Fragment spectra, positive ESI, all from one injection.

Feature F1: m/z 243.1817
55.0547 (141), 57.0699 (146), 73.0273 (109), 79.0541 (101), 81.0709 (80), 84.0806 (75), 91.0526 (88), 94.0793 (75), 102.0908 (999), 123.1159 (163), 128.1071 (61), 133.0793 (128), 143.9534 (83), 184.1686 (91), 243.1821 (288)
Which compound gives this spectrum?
By mass alone: 128.1071 C7H14NO+, 123.1159 C9H15+, 84.0806 C5H10N+, 79.0541 C6H7+, 57.0699 C4H9+, 55.0547 C4H7+. RT = 3.5 min

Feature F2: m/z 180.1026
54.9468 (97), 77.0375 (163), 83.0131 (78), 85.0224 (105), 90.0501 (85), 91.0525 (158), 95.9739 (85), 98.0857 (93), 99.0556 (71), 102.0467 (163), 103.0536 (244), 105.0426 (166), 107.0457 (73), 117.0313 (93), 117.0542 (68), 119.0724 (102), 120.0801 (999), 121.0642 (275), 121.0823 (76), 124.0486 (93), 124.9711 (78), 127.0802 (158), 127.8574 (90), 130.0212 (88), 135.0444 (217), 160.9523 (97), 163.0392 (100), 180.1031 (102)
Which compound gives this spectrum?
Neutral losses: C2H7N to 135.0444. By mass alone: 120.0801 C8H10N+, 103.0536 C8H7+, 83.0131 C4H3O2+, 77.0375 C6H5+. Possible markers: 120.0801 (phenylalanine immonium). RT = 4.0 min

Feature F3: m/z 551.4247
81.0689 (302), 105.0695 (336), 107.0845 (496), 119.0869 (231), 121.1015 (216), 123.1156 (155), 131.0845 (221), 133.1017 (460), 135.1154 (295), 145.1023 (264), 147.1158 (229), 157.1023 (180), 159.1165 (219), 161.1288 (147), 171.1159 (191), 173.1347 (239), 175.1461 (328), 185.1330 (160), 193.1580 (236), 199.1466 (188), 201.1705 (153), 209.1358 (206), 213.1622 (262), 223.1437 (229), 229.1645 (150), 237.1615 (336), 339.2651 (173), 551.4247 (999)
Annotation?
Best ion formula, uncertain: C40H55O+. This scan alone may not settle the call. RT = 24.4 min

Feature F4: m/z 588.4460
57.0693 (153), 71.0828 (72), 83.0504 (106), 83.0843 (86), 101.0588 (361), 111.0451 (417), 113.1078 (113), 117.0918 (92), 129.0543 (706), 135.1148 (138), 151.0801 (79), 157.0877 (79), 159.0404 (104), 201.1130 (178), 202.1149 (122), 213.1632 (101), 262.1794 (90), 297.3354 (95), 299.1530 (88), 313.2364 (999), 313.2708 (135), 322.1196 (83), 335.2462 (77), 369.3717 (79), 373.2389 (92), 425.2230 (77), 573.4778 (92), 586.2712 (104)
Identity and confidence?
By mass alone: 113.1078 C6H13N2+, 83.0843 C6H11+, 57.0693 C4H9+. RT = 26.2 min

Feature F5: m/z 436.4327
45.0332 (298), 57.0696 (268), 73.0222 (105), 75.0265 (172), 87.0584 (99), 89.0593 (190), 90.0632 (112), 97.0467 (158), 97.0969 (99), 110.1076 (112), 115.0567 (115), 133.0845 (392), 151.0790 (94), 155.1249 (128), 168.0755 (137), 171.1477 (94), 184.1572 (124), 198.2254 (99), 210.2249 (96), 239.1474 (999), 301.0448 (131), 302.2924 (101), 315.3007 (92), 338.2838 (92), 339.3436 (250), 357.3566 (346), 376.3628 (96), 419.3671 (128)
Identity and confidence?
By mass alone: 89.0593 C4H9O2+, 57.0696 C4H9+, 45.0332 C2H5O+. Possible markers: 89.0593 (polyethylene glycol unit). RT = 27.1 min

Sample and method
Species: Nepenthes x ventrata
MS platform: Bruker Daltonics maXis series
Preparation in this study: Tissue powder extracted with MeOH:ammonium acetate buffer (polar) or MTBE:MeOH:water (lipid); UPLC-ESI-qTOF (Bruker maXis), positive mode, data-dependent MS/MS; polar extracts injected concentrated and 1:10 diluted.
Sample metadata: method: concentrated injection, positive mode; treatment: fed Drosophila melanogaster; time: 72 h; material: pitcher tissue; extract: polar (methanol buffer)
Data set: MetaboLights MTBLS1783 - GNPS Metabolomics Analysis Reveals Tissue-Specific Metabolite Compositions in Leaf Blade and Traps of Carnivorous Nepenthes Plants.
Tags: GNPS Metabolomics MetaboLights
